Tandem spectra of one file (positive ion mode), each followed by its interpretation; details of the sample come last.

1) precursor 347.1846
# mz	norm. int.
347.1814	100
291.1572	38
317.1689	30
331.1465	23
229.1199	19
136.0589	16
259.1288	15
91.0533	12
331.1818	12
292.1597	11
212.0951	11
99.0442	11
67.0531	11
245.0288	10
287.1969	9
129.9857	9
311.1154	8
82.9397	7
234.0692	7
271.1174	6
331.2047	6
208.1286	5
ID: Fragments with one fitting formula: 99.0442 C5H7O2+, 91.0533 C7H7+, 67.0531 C5H7+. Possible markers: 91.0533 (benzyl or tropylium). Retention time: 1010 s.

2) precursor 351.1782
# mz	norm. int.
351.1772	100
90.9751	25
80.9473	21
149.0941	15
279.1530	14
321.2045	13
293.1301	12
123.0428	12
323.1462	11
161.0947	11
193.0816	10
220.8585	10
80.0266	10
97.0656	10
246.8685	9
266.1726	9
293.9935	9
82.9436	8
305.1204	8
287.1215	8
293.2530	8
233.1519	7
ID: Best ion formula, uncertain: C17H28NaO6+. The call may need more than this one scan. Retention time: 1005 s.

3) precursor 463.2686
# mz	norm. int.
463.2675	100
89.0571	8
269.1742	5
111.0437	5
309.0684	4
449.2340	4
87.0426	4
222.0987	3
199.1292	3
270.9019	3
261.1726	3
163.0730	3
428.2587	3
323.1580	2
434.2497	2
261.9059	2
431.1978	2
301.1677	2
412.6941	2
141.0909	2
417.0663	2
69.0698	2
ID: Fragments with one fitting formula: 141.0909 C8H13O2+, 69.0698 C5H9+. Retention time: 1008 s.

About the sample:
Organism: Homo sapiens
Mass spectrometer: 6540 Q-TOF LC/MS
Preparation in this study: Intracellular metabolites extracted with cold acetonitrile/water and methanol:ACN:water; HSS T3 C18 reversed-phase UPLC, Agilent 6540 Q-TOF, positive mode, data-dependent MS/MS.
Time: 16 h
Material: MAIT cells (CD161+ TCR Va7.2+), intracellular extract
Treatment: unstimulated control
Data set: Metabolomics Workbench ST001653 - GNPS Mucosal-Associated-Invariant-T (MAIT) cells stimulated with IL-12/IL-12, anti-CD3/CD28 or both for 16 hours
